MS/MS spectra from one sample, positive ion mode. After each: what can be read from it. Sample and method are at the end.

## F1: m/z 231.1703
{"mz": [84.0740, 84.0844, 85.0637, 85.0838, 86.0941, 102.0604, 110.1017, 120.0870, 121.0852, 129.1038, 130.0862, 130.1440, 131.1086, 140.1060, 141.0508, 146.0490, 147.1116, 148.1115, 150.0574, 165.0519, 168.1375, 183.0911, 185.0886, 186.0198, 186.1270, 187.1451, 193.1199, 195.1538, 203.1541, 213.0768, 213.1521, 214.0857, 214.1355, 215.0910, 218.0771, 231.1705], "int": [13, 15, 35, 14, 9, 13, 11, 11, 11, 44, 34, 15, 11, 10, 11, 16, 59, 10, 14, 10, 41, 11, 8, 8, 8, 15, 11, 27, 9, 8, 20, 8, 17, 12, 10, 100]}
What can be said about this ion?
C11H23N2O3+; most likely C11H22N2O3 as [M+H]+. No structure assigned. Elutes at 35 s.

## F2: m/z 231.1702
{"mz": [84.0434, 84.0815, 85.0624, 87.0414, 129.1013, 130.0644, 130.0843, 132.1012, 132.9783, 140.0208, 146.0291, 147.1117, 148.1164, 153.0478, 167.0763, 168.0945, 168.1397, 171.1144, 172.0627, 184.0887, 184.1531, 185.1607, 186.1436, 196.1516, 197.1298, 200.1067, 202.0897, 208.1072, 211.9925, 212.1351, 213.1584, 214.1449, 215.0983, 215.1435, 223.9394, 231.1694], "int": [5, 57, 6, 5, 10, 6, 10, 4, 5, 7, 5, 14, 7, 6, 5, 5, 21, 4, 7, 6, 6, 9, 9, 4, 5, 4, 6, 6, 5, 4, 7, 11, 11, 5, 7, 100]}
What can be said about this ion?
C11H23N2O3+; most likely C11H22N2O3 as [M+H]+. No structure assigned. Elutes at 36 s.

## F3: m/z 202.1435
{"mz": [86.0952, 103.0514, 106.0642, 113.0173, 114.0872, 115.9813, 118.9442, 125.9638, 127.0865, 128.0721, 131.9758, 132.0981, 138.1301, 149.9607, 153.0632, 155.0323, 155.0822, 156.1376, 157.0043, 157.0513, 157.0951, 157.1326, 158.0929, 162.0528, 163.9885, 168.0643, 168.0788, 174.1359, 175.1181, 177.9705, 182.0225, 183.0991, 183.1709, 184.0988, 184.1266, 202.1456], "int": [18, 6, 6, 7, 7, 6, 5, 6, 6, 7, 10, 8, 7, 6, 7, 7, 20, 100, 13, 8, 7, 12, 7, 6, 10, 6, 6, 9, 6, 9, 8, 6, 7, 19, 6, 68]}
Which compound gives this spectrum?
Precursor loses CH2O2 to 156.1376. By mass alone: 127.0865 C6H11N2O+, 86.0952 C5H12N+. Commonly read as 86.0952 (leucine or isoleucine immonium), though other structures fit. Candidate ion formulas, none certain: C10H20NO3+ (24% of fragment height). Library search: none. Elutes at 36 s.

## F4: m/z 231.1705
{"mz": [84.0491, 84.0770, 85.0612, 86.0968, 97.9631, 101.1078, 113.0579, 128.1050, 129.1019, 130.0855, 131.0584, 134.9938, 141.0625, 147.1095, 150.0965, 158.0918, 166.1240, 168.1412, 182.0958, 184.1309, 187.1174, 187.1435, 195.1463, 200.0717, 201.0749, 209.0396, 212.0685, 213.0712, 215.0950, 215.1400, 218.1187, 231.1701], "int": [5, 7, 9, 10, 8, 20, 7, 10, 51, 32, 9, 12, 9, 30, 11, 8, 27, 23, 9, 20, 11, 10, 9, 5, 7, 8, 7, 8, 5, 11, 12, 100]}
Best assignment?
C11H23N2O3+; most likely C11H22N2O3 as [M+H]+. No structure assigned. Elutes at 37 s.

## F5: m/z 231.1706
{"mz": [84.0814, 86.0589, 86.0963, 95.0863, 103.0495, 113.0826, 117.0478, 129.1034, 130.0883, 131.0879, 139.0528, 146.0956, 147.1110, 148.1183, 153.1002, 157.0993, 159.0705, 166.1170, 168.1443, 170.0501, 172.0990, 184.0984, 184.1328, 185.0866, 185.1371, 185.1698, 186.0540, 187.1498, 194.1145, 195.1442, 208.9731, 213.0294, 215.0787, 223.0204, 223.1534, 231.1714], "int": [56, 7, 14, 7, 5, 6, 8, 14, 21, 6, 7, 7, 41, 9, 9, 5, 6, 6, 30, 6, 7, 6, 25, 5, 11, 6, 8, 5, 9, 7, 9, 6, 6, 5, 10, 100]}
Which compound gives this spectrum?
By mass alone: 103.0495 C3H7N2O2+, 86.0963 C5H12N+, 86.0589 C4H8NO+. Commonly read as 86.0963 (leucine or isoleucine immonium), though other structures fit. Formula: undetermined. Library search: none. Elutes at 37 s.

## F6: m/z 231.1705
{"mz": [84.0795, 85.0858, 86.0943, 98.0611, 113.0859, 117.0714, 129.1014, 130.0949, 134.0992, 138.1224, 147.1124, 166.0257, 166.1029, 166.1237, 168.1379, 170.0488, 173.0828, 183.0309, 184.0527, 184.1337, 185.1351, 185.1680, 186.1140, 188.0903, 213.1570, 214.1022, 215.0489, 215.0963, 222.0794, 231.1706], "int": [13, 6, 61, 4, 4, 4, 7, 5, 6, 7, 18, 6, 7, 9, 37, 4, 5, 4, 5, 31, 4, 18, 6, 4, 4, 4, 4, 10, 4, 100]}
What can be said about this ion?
Best ion formula, uncertain: C11H23N2O3+. Elutes at 42 s.

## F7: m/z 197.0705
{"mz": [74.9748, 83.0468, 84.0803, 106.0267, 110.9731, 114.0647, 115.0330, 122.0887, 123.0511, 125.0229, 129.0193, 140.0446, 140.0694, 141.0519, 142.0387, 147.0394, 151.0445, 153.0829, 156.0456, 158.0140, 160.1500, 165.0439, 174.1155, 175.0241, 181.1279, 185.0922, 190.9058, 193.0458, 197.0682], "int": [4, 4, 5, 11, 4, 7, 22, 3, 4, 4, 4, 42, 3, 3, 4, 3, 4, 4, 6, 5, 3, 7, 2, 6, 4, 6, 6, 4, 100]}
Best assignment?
Precursor loses CH4O to 165.0439. Formula: undetermined. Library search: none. Elutes at 44 s.

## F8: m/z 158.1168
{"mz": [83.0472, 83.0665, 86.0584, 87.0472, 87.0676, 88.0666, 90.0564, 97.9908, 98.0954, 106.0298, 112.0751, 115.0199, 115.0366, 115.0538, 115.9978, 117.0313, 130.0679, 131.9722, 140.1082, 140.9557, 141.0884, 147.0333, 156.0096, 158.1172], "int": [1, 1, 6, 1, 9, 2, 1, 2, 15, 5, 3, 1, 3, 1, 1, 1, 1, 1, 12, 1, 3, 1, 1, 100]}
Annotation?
The ion is C8H16NO2+. A better scan would help confirm this. Elutes at 47 s.

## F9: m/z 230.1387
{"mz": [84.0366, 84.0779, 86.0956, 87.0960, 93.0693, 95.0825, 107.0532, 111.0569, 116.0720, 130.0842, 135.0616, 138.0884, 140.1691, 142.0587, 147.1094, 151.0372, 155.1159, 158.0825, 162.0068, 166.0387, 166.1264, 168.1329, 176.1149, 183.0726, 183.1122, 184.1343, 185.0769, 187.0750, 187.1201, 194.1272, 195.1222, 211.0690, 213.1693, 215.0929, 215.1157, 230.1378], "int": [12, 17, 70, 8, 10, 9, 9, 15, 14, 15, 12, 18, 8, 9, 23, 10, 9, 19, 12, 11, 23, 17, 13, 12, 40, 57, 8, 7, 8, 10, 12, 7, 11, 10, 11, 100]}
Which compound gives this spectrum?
Best ion formula, uncertain: C11H20NO4+. Elutes at 47 s.

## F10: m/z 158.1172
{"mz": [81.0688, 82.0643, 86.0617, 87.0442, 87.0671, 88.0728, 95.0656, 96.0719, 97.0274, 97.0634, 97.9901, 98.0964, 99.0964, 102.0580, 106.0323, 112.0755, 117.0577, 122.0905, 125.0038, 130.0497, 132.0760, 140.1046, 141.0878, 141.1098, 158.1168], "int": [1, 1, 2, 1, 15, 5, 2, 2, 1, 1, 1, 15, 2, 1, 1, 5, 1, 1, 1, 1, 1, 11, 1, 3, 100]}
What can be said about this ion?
C8H16NO2+; most likely C8H15NO2 as [M+H]+. No structure assigned. A better scan would help confirm this. Confidence 0.81. Elutes at 48 s.
Peaks: m/z 81.0688 C6H9+ (loss of C2H7NO2) | m/z 82.0643 C5H8N+ (loss of C3H8O2) | m/z 87.0442 C4H7O2+ (loss of C4H9N) | m/z 97.0634 C6H9O+ (loss of C2H7NO) | m/z 98.0964 C6H12N+ (loss of C2H4O2) | m/z 112.0755 C6H10NO+ (loss of C2H6O) | m/z 158.1168 C8H16NO2+ (precursor)

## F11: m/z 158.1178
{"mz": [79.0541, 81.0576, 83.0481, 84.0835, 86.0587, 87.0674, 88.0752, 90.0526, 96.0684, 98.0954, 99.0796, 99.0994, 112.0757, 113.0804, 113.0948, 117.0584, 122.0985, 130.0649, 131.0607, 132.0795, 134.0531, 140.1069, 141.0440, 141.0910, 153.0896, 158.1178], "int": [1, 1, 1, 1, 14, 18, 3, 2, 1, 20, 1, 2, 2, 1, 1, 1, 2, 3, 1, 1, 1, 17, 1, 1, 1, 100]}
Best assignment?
C8H16NO2+; most likely C8H15NO2 as [M+H]+. No structure assigned. Confidence 0.84. Elutes at 49 s.
Peaks: m/z 79.0541 C6H7+ (loss of C2H9NO2) | m/z 86.0587 C4H8NO+ (loss of C4H8O) | m/z 88.0752 C4H10NO+ (loss of C4H6O) | m/z 98.0954 C6H12N+ (loss of C2H4O2) | m/z 112.0757 C6H10NO+ (loss of C2H6O) | m/z 140.1069 C8H14NO+ (loss of H2O) | m/z 141.0910 C8H13O2+ (loss of NH3) | m/z 158.1178 C8H16NO2+ (precursor)

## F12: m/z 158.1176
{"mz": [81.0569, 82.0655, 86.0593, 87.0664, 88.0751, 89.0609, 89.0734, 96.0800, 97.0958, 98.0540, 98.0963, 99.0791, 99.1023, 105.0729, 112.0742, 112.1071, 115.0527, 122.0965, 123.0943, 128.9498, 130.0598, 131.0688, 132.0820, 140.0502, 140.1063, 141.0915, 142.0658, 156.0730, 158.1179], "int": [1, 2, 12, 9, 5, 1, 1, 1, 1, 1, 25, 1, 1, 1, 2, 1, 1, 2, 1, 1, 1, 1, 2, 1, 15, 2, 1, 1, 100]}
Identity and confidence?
C8H16NO2+; most likely C8H15NO2 as [M+H]+. No structure assigned. Confidence 0.85. Elutes at 50 s.
Peaks: m/z 82.0655 C5H8N+ (loss of C3H8O2) | m/z 86.0593 C4H8NO+ (loss of C4H8O) | m/z 88.0751 C4H10NO+ (loss of C4H6O) | m/z 98.0963 C6H12N+ (loss of C2H4O2) | m/z 99.0791 C6H11O+ (loss of C2H5NO) | m/z 112.0742 C6H10NO+ (loss of C2H6O) | m/z 122.0965 C8H12N+ (loss of 2 H2O) | m/z 140.1063 C8H14NO+ (loss of H2O) | m/z 158.1179 C8H16NO2+ (precursor)

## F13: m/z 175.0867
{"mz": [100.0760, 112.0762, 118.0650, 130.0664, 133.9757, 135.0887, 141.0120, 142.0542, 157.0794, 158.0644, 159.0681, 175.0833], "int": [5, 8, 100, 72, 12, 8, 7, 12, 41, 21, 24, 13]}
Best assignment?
The ion is C10H11N2O+. A better scan would help confirm this. Elutes at 50 s.

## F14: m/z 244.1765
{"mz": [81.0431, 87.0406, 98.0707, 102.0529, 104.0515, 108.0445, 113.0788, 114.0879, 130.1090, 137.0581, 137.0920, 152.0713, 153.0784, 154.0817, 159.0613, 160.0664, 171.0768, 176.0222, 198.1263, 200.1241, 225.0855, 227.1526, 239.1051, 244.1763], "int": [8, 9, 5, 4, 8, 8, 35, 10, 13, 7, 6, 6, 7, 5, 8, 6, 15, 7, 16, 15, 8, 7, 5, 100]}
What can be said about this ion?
By mass alone: 98.0707 C4H8N3+. Formula: undetermined. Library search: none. Elutes at 50 s.

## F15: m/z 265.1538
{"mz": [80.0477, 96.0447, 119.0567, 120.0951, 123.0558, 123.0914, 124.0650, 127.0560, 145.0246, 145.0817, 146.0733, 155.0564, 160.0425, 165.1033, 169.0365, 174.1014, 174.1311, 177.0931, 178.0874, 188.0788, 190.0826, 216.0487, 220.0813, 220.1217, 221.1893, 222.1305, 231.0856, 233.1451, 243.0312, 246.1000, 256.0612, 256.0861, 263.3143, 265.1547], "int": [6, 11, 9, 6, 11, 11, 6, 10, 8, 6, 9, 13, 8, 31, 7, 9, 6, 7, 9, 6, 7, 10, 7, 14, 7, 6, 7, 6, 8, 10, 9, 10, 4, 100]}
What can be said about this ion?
Best ion formula, uncertain: C14H21N2O3+. A better scan would help confirm this. Elutes at 51 s.

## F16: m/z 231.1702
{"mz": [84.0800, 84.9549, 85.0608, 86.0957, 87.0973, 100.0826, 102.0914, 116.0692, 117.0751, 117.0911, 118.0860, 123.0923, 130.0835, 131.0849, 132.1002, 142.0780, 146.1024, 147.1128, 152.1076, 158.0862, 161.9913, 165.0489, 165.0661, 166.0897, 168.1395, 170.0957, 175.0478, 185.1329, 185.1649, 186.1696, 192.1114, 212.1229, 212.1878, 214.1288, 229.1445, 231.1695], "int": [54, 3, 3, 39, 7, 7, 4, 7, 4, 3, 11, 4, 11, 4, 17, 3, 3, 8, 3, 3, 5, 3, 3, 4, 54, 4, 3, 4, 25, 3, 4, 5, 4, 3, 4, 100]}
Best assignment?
C11H23N2O3+; most likely C11H22N2O3 as [M+H]+. No structure assigned. Class: Carboxylic acids and derivatives. Confidence 0.76. Elutes at 51 s.
Peaks: m/z 84.0800 C5H10N+ (loss of C6H13NO3) | m/z 86.0957 C5H12N+ (loss of C6H11NO3) | m/z 102.0914 C5H12NO+ (loss of C6H11NO2) | m/z 116.0692 C5H10NO2+ (loss of C6H13NO) | m/z 117.0911 C6H13O2+ (loss of C5H10N2O) | m/z 118.0860 C5H12NO2+ (loss of C6H11NO) | m/z 147.1128 C6H15N2O2+ (loss of C5H8O) | m/z 185.1649 C10H21N2O+ (loss of CH2O2) | m/z 231.1695 C11H23N2O3+ (precursor)

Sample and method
Organism or sample type: Homo sapiens
Mass spectrometer: maXis
Study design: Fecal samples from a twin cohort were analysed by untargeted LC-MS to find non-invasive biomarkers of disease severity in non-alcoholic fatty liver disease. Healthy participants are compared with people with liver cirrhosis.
Sample: extract: methanol-water (1:1); material: feces; method: reverse phase C18, ESI positive, maXis II; clinical group: liver cirrhosis
Study: twin study
